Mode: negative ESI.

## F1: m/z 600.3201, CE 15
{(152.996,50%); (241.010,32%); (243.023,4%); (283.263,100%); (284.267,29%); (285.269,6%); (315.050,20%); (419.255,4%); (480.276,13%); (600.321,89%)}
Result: The ion is C27H52O12P-. What was isolated is the M+1 isotope of that ion. It comes off at 11.9 min.

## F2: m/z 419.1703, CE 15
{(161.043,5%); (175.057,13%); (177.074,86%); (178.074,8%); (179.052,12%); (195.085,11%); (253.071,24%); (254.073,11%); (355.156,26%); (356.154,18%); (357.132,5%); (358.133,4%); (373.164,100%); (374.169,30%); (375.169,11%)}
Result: Ion formula probably C23H31O3S2-. It comes off at 11.9 min.

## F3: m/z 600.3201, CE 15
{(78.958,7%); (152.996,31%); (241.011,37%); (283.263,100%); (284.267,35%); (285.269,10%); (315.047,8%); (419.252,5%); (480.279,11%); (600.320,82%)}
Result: Likely the lipid LPI 18:0 (C27H53O12P, [M-H]-). What was isolated is the M+1 isotope of that ion. It comes off at 12.0 min.

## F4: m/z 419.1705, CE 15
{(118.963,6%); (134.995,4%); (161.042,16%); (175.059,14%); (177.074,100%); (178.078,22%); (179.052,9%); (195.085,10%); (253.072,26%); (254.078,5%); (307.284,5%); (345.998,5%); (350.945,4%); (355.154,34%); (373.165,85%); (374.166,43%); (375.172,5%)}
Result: Ion formula probably C23H31O3S2-. It comes off at 12.0 min.
Fragment ions: 373.165 C22H29OS2- loss of CH2O2; 355.154 C22H27S2- loss of CH2O2 + H2O; 253.072 C13H17OS2-; 195.085 C11H15OS-; 177.074 C11H13S-; 175.059 C11H11S-; 161.042 C10H9S-; 134.995 C4H7OS2-; 118.963 C3H3OS2-

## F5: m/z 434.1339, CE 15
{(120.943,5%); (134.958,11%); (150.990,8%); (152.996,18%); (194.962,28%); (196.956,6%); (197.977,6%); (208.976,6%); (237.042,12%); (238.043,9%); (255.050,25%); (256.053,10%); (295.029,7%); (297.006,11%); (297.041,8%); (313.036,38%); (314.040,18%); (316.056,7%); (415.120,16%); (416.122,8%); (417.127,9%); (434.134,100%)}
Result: Formula candidates: C21H25FN3O2S2- (79% of fragment height). It comes off at 12.0 min.

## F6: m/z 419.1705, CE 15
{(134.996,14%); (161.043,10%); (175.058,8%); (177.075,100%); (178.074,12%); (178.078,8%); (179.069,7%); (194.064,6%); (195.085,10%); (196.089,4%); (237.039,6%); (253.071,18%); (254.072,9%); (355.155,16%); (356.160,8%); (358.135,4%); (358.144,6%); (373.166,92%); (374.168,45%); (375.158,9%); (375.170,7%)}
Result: Ion formula probably C23H31O3S2-. It comes off at 12.0 min.
Fragment ions: 373.166 C22H29OS2- loss of CH2O2; 355.155 C22H27S2- loss of CH2O2 + H2O; 195.085 C11H15OS-; 177.075 C11H13S-; 175.058 C11H11S-; 161.043 C10H9S-

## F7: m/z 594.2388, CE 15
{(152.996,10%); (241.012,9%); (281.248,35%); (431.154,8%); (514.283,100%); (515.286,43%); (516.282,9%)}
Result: Ion formula probably C26H44NO10S2-. It comes off at 12.0 min.
Structure candidates for C26H45NO10S2 [M-H]-, most likely first: 3-Sulfocholyltaurine, CC(CCC(=O)NCCS(=O)(=O)O)C1CCC2C3C(O)CC4CC(OS(=O)(=O)O)CCC4(C)C3CC(O)C12C: 0.09; CC(CCC(=O)NCCS(=O)(=O)O)C1CCC2C3C(OS(=O)(=O)O)C(O)C4CC(O)CCC4(C)C3CCC12C: 0.05; CC(CCC(=O)NCCS(=O)(=O)O)C1CCC2C3C(OS(=O)(=O)O)CC4CC(O)CCC4(C)C3CC(O)C12C: 0.03; none of these: 0.83
Fragment ions: 516.282 C25H42NO10- loss of CH2S2; 514.283 C26H44NO7S- loss of SO3; 431.154 C23H27O6S-; 281.248 C18H33O2-

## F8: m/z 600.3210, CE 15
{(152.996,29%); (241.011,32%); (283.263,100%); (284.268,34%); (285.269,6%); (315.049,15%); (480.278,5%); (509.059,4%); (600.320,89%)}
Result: Likely the lipid LPI 18:0 (C27H53O12P, [M-H]-). What was isolated is the M+1 isotope of that ion. It comes off at 12.0 min.

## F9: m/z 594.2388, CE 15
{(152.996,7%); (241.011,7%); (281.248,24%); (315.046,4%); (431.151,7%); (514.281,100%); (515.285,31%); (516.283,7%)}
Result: Ion formula probably C26H44NO10S2-. Class: Steroids and steroid derivatives. It comes off at 12.1 min.
Structure candidates for C26H45NO10S2 [M-H]-, most likely first: 3-Sulfocholyltaurine, CC(CCC(=O)NCCS(=O)(=O)O)C1CCC2C3C(O)CC4CC(OS(=O)(=O)O)CCC4(C)C3CC(O)C12C: 0.09; CC(CCC(=O)NCCS(=O)(=O)O)C1CCC2C3C(OS(=O)(=O)O)C(O)C4CC(O)CCC4(C)C3CCC12C: 0.05; CC(CCC(=O)NCCS(=O)(=O)O)C1CCC2C3C(OS(=O)(=O)O)CC4CC(O)CCC4(C)C3CC(O)C12C: 0.03; none of these: 0.83
Fragment ions: 516.283 C25H42NO10- loss of CH2S2; 514.281 C26H44NO7S- loss of SO3; 431.151 C23H27O6S-; 281.248 C18H33O2-

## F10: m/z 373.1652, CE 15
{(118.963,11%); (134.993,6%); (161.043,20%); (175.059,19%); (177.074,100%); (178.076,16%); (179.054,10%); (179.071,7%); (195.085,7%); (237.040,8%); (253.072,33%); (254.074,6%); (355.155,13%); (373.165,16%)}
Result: Unassigned. It comes off at 12.1 min.

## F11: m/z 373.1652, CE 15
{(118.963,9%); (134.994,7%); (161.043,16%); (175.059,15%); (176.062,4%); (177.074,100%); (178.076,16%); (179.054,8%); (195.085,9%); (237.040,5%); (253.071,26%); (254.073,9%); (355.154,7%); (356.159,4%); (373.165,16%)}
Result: Unassigned. It comes off at 12.1 min.

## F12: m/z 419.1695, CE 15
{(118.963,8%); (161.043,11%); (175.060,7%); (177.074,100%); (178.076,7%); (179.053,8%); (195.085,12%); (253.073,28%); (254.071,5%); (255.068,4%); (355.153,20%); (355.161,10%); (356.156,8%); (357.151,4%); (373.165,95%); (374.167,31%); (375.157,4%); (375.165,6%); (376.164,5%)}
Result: Ion formula probably C23H31O3S2-. It comes off at 12.1 min.
Fragment ions: 373.165 C22H29OS2- loss of CH2O2; 357.151 C21H25O3S- loss of C2H6S; 253.073 C13H17OS2-; 195.085 C11H15OS-; 179.053 C10H11OS-; 177.074 C11H13S-; 161.043 C10H9S-; 118.963 C3H3OS2-

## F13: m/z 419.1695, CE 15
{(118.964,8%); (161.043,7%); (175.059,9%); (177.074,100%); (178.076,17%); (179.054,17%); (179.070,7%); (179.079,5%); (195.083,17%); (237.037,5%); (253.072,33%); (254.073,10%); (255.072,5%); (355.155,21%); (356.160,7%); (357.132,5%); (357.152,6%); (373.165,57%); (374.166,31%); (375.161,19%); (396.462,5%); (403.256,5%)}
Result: Ion formula probably C23H31O3S2-. It comes off at 12.1 min.
Fragment ions: 373.165 C22H29OS2- loss of CH2O2; 357.152 C21H25O3S- loss of C2H6S; 355.155 C22H27S2- loss of CH2O2 + H2O; 253.072 C13H17OS2-; 179.054 C10H11OS-; 177.074 C11H13S-; 175.059 C11H11S-; 161.043 C10H9S-; 118.964 C3H3OS2-

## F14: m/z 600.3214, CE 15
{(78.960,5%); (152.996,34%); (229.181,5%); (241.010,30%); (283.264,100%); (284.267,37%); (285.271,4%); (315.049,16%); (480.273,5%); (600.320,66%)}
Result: Likely the lipid LPI 18:0 (C27H53O12P, [M-H]-). What was isolated is the M+1 isotope of that ion. It comes off at 12.2 min.

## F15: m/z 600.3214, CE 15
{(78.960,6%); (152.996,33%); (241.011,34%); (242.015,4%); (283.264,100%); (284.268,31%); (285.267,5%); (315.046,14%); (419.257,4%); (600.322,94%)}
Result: Likely the lipid LPI 18:0 (C27H53O12P, [M-H]-). What was isolated is the M+1 isotope of that ion. It comes off at 12.2 min.

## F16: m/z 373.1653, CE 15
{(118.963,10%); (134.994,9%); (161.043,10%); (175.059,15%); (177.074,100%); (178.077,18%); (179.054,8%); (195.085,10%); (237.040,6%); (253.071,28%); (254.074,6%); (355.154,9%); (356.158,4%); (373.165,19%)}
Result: No annotation. It comes off at 12.2 min.

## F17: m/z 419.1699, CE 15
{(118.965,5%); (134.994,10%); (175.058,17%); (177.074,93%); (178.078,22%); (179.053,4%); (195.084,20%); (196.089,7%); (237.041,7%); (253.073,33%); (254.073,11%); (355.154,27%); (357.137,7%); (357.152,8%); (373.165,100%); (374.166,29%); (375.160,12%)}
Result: Ion formula probably C23H31O3S2-. It comes off at 12.2 min.
Fragment ions: 373.165 C22H29OS2- loss of CH2O2; 357.152 C21H25O3S- loss of C2H6S; 355.154 C22H27S2- loss of CH2O2 + H2O; 253.073 C13H17OS2-; 237.041 C12H13OS2-; 195.084 C11H15OS-; 179.053 C10H11OS-; 177.074 C11H13S-; 175.058 C11H11S-; 134.994 C4H7OS2-

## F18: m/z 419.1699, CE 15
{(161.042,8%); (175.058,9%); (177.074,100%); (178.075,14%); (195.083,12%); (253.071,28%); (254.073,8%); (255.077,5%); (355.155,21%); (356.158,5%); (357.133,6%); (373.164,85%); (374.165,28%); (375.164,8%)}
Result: Ion formula probably C23H31O3S2-. It comes off at 12.2 min.
Fragment ions: 373.164 C22H29OS2- loss of CH2O2; 357.133 C21H25OS2- loss of C2H6O2; 355.155 C22H27S2- loss of CH2O2 + H2O; 177.074 C11H13S-; 175.058 C11H11S-

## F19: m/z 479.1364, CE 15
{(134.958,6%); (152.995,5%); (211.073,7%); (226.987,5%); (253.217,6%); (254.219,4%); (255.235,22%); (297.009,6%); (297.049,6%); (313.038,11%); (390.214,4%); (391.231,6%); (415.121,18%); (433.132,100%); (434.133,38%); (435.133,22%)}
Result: Neutral losses: CH2O2 to 433.132, CH2O2 + H2O to 415.121. It comes off at 12.2 min.

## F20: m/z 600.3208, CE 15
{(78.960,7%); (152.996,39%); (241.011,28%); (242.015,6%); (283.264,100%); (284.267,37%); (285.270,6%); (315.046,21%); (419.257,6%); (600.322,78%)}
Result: The ion is C27H52O12P-. What was isolated is the M+1 isotope of that ion. It comes off at 12.2 min.

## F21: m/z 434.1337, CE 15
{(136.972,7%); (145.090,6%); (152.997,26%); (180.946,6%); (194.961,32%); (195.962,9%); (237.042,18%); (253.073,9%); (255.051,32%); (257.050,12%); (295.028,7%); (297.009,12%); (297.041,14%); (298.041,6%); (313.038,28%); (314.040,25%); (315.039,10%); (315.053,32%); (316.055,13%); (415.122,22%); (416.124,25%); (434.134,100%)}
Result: Neutral losses: H2O to 416.124. It comes off at 12.2 min.

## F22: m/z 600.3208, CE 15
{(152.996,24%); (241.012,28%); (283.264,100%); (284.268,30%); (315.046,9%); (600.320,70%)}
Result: Likely the lipid LPI 18:0 (C27H53O12P, [M-H]-). What was isolated is the M+1 isotope of that ion. It comes off at 12.2 min.

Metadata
Acquired on: Waters SYNAPT G2-S
